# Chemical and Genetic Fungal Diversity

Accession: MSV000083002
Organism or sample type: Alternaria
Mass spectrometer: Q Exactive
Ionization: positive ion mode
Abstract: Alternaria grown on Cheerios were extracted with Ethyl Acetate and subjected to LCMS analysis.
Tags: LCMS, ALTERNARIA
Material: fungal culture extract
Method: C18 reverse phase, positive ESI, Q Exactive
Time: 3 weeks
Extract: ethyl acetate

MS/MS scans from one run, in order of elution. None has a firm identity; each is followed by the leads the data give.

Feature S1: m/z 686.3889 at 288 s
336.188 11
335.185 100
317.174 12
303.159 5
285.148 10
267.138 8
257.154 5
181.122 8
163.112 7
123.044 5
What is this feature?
C38H56NO10+; most likely C19H26O5 as [2M+NH4]+. No structure assigned. Another ion of the same compound would help confirm this. Confidence 0.88.
Peak formulas, by exact mass: m/z 335.185 C19H27O5+; m/z 317.174 C19H25O4+; m/z 303.159 C18H23O4+; m/z 285.148 C18H21O3+; m/z 267.138 C18H19O2+; m/z 257.154 C17H21O2+; m/z 181.122 C11H17O2+; m/z 163.112 C11H15O+; m/z 123.044 C7H7O2+

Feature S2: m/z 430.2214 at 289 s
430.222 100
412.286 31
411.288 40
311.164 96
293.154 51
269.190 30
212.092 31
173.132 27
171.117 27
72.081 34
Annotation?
Ion formula probably C24H32NO6+. This scan alone may not settle the call. Confidence 0.77.
Peak formulas, by exact mass: m/z 430.222 precursor; m/z 311.164 C20H23O3+; m/z 293.154 C20H21O2+; m/z 269.190 C19H25O+; m/z 212.092 C10H14NO4+; m/z 173.132 C13H17+; m/z 171.117 C13H15+; m/z 72.081 C4H10N+

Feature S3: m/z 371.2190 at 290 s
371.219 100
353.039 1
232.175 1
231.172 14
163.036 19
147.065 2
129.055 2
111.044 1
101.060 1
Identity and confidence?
C21H32NaO4+; most likely C21H32O4 as [M+Na]+. No structure assigned. Confidence 0.89.
Possible structures for C21H32O4 [M+Na]+ (probability): ACTG toxin B, CC(C)=CCC=C(C)C1CCC(C)(O)C1CC1=C(O)CCC(O)C1=O: 0.04; CC(C)=CCCC(C)C1(O)CCC2(C)OC3=C(CC21)C(=O)C(O)CC3: 0.04; Tricycloalternarene I, CC(C)=CCCC(C)(O)C1CCC2(C)OC3=C(CC12)C(=O)C(O)CC3: 0.04; none of these: 0.88
Peak formulas, by exact mass: m/z 371.219 precursor; m/z 231.172 C14H24NaO+; m/z 163.036 C7H8NaO3+; m/z 147.065 C6H11O4+; m/z 129.055 C6H9O3+; m/z 111.044 C6H7O2+; m/z 101.060 C5H9O2+

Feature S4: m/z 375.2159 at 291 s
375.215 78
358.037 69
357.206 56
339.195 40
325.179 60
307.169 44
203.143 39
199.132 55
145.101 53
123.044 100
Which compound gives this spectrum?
C22H31O5+; most likely C22H30O5 as [M+H]+. No structure assigned. Likely class: Prenol lipids. Confidence 0.74.
Peak formulas, by exact mass: m/z 375.215 precursor; m/z 357.206 C22H29O4+; m/z 339.195 C22H27O3+; m/z 325.179 C21H25O3+; m/z 307.169 C21H23O2+; m/z 203.143 C14H19O+; m/z 199.132 C11H19O3+; m/z 145.101 C11H13+; m/z 123.044 C7H7O2+

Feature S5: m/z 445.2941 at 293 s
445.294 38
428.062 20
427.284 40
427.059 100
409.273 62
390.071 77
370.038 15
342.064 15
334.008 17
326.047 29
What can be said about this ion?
C27H41O5+; most likely C27H40O5 as [M+H]+. No structure assigned. Much of the strong signal is not assigned to this ion.

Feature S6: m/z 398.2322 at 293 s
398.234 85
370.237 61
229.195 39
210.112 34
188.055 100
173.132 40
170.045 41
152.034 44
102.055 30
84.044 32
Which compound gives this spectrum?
C24H32NO4+; most likely C24H31NO4 as [M+H]+. No structure assigned. Likely class: Pyrrolines. Confidence 0.91.
Possible structures for C24H31NO4 [M+H]+ (probability): Altercrasin E, CC=CC1C=C2C=CC3CC(C)CCC3C2(C)C(=O)C12C(=O)NC(C(C)O)C2=O: 0.15; CC=CC=CC1C=CC2CC(C)C=CC2C1(C)C(O)=C1C(=O)NC(C(C)O)C1=O (in silico): 0.10; none of these: 0.75
Peak formulas, by exact mass: m/z 398.234 precursor; m/z 370.237 C23H32NO3+; m/z 229.195 C17H25+; m/z 210.112 C11H16NO3+; m/z 173.132 C13H17+; m/z 170.045 C7H8NO4+; m/z 152.034 C7H6NO3+; m/z 102.055 C4H8NO2+; m/z 84.044 C4H6NO+

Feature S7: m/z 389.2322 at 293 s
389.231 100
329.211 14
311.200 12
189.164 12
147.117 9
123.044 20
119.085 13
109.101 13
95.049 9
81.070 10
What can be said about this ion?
C23H33O5+; most likely C23H32O5 as [M+H]+. No structure assigned. Likely class: Prenol lipids. Confidence 0.78.
Peak formulas, by exact mass: m/z 389.231 precursor; m/z 329.211 C21H29O3+; m/z 311.200 C21H27O2+; m/z 189.164 C14H21+; m/z 147.117 C11H15+; m/z 123.044 C7H7O2+; m/z 119.085 C9H11+; m/z 109.101 C8H13+; m/z 95.049 C6H7O+; m/z 81.070 C6H9+

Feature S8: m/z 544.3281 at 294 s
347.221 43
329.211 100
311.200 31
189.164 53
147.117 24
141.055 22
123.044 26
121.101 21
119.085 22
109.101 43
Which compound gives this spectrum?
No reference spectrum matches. Formula candidates: C31H46NO7+ 0.20. Low-mass fragments fit 147.117 C11H15+, 141.055 C7H9O3+, 123.044 C7H7O2+, 121.101 C9H13+, 119.085 C9H11+, 109.101 C8H13+.
